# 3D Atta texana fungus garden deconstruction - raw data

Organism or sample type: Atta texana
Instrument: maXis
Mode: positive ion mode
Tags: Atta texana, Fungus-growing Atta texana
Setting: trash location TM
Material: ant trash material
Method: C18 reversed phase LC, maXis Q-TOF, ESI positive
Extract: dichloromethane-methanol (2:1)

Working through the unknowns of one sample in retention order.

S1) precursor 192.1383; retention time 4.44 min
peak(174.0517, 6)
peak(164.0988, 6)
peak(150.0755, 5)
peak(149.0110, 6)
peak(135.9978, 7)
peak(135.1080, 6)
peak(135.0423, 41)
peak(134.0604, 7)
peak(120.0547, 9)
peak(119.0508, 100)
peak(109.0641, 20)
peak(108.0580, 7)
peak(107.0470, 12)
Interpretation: The ion is C12H18NO+. This scan alone may not settle the call. Much of the strong signal is not assigned to this ion.

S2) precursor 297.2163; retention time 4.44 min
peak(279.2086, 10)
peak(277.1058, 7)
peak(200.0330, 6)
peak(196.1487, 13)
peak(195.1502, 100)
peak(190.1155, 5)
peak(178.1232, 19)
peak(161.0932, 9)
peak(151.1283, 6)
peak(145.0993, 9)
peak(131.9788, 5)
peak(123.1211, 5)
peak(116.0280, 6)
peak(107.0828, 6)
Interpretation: C16H29N2O3+; most likely C16H28N2O3 as [M+H]+. No structure assigned.
Peak assignments: m/z 178.1232 C11H16NO+; m/z 195.1502 C11H19N2O+

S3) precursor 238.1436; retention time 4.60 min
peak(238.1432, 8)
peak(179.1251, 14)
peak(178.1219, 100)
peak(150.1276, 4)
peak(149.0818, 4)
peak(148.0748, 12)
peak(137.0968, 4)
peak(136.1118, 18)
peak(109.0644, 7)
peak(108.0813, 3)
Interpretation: C13H20NO3+; most likely C13H19NO3 as [M+H]+. No structure assigned.
Peak assignments: m/z 109.0644 C7H9O+; m/z 136.1118 C9H14N+; m/z 148.0748 C9H10NO+ (loss of C4H10O2); m/z 178.1219 C11H16NO+ (loss of C2H4O2); m/z 238.1432 C13H20NO3+ precursor

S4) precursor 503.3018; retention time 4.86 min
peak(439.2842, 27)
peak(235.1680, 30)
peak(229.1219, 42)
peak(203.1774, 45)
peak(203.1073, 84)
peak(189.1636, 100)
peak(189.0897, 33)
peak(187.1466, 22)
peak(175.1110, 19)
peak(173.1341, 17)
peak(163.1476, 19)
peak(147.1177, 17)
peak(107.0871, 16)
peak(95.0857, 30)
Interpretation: Best ion formula, uncertain: C29H43O7+.
Peak assignments: m/z 95.0857 C7H11+; m/z 147.1177 C11H15+; m/z 163.1476 C12H19+; m/z 175.1110 C12H15O+; m/z 189.1636 C14H21+; m/z 203.1073 C13H15O2+; m/z 229.1219 C15H17O2+; m/z 235.1680 C15H23O2+; m/z 439.2842 C28H39O4+ (loss of CH2O2 + H2O)

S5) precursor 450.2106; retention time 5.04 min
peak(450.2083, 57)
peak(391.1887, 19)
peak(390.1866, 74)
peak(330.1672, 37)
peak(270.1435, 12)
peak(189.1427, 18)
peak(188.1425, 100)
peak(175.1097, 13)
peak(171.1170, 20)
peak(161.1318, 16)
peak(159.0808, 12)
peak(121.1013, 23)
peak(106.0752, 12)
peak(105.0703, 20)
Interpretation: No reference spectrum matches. Formula: undetermined. Fragments with one fitting formula: 171.1170 C13H15+, 161.1318 C12H17+, 121.1013 C9H13+, 105.0703 C8H9+.

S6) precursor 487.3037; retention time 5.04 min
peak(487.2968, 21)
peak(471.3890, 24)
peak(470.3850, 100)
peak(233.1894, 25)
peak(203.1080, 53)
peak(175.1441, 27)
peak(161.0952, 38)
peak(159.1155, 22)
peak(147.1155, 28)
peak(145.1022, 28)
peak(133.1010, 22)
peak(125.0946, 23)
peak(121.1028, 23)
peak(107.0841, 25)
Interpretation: Best ion formula, uncertain: C29H43O6+.

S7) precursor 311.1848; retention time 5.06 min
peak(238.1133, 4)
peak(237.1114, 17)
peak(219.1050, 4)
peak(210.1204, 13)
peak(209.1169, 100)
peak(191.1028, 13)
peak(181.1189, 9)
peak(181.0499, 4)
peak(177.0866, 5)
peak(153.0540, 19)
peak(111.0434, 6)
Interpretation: Best ion formula, uncertain: C17H27O5+. This scan alone may not settle the call.
Peak assignments: m/z 111.0434 C6H7O2+; m/z 153.0540 C8H9O3+; m/z 209.1169 C12H17O3+; m/z 237.1114 C13H17O4+ (loss of C4H10O)

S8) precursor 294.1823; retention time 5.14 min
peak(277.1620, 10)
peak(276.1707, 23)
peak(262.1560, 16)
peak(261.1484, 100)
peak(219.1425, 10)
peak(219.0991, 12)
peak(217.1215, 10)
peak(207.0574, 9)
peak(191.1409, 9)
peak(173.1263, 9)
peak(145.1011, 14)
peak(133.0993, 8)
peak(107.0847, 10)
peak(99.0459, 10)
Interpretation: Best ion formula, uncertain: C13H29NO4P+.
Peak assignments: m/z 107.0847 C8H11+; m/z 145.1011 C11H13+; m/z 262.1560 C12H25NO3P+ (loss of CH4O)

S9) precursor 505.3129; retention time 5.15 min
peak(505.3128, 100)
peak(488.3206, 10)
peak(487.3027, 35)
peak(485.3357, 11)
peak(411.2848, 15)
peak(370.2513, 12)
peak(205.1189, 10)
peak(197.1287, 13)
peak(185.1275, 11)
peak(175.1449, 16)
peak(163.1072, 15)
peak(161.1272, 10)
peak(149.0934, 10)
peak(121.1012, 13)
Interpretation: Best ion formula, uncertain: C27H46NaO7+.

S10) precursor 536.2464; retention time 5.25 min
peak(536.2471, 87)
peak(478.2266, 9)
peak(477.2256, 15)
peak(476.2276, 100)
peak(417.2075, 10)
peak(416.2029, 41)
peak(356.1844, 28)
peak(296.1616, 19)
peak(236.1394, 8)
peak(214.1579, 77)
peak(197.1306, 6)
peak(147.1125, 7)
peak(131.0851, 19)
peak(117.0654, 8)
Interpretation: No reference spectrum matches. Formula: undetermined. Losses from the precursor: C2H4O2 to 476.2276, C6H12O6 to 356.1844. Fragments with one fitting formula: 147.1125 C6H15N2O2+, 131.0851 C10H11+, 117.0654 C4H9N2O2+.

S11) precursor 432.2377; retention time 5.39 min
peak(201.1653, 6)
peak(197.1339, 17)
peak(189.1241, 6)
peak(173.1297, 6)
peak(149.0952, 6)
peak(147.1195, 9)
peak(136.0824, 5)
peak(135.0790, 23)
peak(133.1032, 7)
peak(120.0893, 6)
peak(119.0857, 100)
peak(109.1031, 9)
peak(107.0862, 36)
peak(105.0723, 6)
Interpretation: The ion is C24H34NO6+. This scan alone may not settle the call.
Peak assignments: m/z 107.0862 C8H11+; m/z 119.0857 C9H11+; m/z 149.0952 C10H13O+

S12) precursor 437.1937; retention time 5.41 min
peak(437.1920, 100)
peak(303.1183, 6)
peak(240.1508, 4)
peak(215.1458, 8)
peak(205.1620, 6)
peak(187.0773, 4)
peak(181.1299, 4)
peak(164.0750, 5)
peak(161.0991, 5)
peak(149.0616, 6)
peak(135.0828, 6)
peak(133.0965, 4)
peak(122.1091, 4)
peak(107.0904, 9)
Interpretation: Best ion formula, uncertain: C24H30NaO6+. This scan alone may not settle the call.

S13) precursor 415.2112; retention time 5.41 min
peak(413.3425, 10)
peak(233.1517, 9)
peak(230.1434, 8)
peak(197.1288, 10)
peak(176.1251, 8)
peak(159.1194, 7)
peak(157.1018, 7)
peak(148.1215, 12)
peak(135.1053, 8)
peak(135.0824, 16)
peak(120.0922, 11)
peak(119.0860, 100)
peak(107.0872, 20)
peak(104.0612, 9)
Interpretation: C24H31O6+; most likely C24H30O6 as [M+H]+. No structure assigned.
Candidates for C24H30O6 [M+H]+, with the chance of each: 0.08 Dimethyldibenzylidene sorbitol, Cc1ccc(C2OC3COC(c4ccc(C)c(C)c4)OC3C(C(O)CO)O2)cc1C; 0.04 CCc1ccc(C2OC3COC(c4ccc(CC)cc4)OC3C(C(O)CO)O2)cc1; 0.88 not listed
Peak assignments: m/z 119.0860 C9H11+; m/z 157.1018 C12H13+

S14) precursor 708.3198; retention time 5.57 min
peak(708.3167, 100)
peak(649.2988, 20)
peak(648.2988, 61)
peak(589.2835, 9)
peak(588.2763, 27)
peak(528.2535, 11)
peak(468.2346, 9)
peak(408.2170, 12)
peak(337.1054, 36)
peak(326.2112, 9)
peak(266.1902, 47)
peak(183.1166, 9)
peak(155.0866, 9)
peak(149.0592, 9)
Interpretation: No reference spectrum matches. Formula: undetermined. Losses from the precursor: C2H4O2 to 648.2988.

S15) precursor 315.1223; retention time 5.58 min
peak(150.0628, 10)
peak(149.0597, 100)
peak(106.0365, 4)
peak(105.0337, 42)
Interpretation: Likely Diethylene glycol dibenzoate, O=C(OCCOCCOC(=O)c1ccccc1)c1ccccc1 (C18H18O5, [M+H]+).
Candidates for C18H18O5 [M+H]+, with the chance of each: 0.84 Diethylene glycol dibenzoate, O=C(OCCOCCOC(=O)c1ccccc1)c1ccccc1; 0.16 not listed
Peak assignments: m/z 105.0337 C7H5O+ benzoyl; m/z 149.0597 C9H9O2+ (*CCOC(=O)c1ccccc1)

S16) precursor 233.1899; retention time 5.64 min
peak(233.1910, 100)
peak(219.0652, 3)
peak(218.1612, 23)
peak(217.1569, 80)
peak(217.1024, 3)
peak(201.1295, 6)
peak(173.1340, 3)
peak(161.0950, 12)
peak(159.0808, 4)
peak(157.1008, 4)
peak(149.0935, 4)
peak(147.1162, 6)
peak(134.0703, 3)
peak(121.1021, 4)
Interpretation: The ion is C16H25O+. This scan alone may not settle the call.

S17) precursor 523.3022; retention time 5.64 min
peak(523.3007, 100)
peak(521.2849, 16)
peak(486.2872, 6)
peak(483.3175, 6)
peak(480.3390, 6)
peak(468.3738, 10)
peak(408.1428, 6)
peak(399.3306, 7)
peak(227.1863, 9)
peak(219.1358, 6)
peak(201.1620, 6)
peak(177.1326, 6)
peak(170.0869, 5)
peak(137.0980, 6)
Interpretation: Best ion formula, uncertain: C30H44NaO6+.

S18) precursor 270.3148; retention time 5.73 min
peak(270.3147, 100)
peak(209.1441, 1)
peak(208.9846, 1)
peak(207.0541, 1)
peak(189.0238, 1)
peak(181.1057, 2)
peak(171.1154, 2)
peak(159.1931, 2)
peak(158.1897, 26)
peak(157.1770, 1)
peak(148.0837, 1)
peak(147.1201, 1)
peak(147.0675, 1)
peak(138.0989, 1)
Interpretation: The ion is C18H40N+. Class: Organonitrogen compounds. This scan alone may not settle the call.
Peak assignments: m/z 158.1897 C10H24N+; m/z 270.3147 C18H40N+ precursor

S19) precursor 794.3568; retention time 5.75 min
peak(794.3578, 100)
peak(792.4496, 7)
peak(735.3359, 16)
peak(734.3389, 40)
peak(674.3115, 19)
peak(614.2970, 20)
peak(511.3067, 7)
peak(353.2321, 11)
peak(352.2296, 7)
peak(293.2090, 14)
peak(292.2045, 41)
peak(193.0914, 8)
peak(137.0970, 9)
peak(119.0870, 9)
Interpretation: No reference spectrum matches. Formula: undetermined. Losses from the precursor: C2H4O2 to 734.3389, C6H12O6 to 614.2970.

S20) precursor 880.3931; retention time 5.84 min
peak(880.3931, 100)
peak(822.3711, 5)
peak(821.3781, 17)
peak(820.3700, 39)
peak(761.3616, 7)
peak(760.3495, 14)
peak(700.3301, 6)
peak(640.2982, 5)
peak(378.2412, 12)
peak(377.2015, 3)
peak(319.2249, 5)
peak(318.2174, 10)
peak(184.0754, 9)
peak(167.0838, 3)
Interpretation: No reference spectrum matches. Formula: undetermined. Losses from the precursor: C2H4O2 to 820.3700, C6H12O6 to 700.3301.

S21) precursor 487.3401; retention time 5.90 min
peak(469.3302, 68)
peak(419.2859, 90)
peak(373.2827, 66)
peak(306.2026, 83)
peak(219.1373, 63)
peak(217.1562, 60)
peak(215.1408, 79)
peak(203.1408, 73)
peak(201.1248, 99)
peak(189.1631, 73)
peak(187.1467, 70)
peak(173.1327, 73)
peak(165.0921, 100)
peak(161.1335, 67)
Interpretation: The ion is C30H47O5+. This scan alone may not settle the call.

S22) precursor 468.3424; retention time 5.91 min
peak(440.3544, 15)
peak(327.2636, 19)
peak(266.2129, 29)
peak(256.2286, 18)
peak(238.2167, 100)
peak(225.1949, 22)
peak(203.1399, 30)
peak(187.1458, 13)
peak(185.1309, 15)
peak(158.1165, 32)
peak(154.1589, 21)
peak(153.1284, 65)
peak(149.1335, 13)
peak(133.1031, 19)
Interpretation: Best ion formula, uncertain: C25H46N3O5+. This scan alone may not settle the call.
Candidates for C25H45N3O5 [M+H]+, with the chance of each: 0.15 Beauveriolide VIII, CCCCCCC(C)C1CC(=O)NC(C(C)C)C(=O)NC(C)C(=O)NC(C(C)CC)C(=O)O1; 0.11 Beauverolide P, CCCCCCC(C)C1CC(=O)NC(C(C)C)C(=O)NC(C)C(=O)NC(CC(C)C)C(=O)O1; 0.74 not listed
Peak assignments: m/z 153.1284 C10H17O+; m/z 154.1589 C10H20N+; m/z 158.1165 C8H16NO2+; m/z 203.1399 C9H19N2O3+; m/z 225.1949 C13H25N2O+; m/z 238.2167 C15H28NO+; m/z 327.2636 C18H35N2O3+

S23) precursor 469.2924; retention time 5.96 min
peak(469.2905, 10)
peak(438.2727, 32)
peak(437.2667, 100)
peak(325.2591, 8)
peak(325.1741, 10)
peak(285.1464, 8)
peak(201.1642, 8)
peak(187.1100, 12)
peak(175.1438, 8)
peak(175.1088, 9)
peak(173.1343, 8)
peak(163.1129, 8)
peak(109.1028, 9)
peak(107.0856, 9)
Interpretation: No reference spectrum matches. Formula: undetermined. Losses from the precursor: CH4O to 437.2667. Fragments with one fitting formula: 107.0856 C8H11+.

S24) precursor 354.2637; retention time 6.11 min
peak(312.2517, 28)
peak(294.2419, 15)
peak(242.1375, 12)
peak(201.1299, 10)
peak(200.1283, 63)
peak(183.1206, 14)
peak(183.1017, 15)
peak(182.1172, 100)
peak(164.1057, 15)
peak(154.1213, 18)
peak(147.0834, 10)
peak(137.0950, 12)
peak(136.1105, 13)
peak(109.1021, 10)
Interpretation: The ion is C20H36NO4+. This scan alone may not settle the call.
Peak assignments: m/z 109.1021 C8H13+; m/z 182.1172 C10H16NO2+; m/z 183.1017 C10H15O3+; m/z 200.1283 C10H18NO3+; m/z 242.1375 C12H20NO4+; m/z 294.2419 C18H32NO2+ (loss of C2H4O2); m/z 312.2517 C18H34NO3+ (loss of C2H2O)

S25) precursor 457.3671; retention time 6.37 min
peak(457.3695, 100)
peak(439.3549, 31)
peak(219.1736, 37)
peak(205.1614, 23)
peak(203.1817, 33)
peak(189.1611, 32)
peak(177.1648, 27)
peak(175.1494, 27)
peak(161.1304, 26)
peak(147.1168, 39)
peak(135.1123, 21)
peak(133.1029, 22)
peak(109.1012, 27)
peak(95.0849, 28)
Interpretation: The ion is C30H49O3+.

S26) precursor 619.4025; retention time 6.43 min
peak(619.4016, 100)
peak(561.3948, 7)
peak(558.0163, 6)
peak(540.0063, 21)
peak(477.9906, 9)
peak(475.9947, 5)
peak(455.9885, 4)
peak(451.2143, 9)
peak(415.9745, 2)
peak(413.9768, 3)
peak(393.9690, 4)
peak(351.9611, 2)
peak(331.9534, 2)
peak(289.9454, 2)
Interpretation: Best ion formula, uncertain: C30H60NaO11+.

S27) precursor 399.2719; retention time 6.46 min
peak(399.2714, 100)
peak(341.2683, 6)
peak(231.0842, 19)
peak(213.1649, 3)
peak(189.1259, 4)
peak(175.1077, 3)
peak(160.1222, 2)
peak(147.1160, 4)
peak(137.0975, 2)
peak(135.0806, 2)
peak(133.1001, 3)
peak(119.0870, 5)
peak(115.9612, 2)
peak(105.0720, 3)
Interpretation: C20H40NaO6+; most likely C20H40O6 as [M+Na]+. No structure assigned. This scan alone may not settle the call.
Candidates for C20H40O6 [M+Na]+, with the chance of each: 0.10 2-[2-[2-(2-dodecoxyethoxy)ethoxy]ethoxy]acetic acid, CCCCCCCCCCCCOCCOCCOCCOCC(=O)O; 0.90 not listed
Peak assignments: m/z 135.0806 C9H11O+; m/z 147.1160 C11H15+; m/z 231.0842 C8H16NaO6+; m/z 341.2683 C20H37O4+ (loss of H3NaO2); m/z 399.2714 C20H40NaO6+ precursor

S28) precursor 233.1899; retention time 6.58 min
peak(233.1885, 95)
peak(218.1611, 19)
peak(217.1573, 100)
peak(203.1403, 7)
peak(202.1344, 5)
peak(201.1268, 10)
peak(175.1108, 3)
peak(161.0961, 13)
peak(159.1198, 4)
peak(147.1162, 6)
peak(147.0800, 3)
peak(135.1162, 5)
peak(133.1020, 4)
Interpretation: The ion is C16H25O+. This scan alone may not settle the call.

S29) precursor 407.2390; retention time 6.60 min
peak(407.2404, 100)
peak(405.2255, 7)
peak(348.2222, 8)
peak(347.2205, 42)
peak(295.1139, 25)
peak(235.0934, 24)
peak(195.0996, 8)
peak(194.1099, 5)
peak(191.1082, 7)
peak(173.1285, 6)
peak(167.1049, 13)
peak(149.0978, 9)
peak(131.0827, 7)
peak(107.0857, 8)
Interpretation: Best ion formula, uncertain: C21H36NaO6+.
Peak assignments: m/z 107.0857 C8H11+; m/z 167.1049 C8H16NaO2+; m/z 194.1099 C15H14+•; m/z 195.0996 C9H16NaO3+; m/z 235.0934 C11H16NaO4+; m/z 295.1139 C13H20NaO6+; m/z 407.2404 C21H36NaO6+ precursor
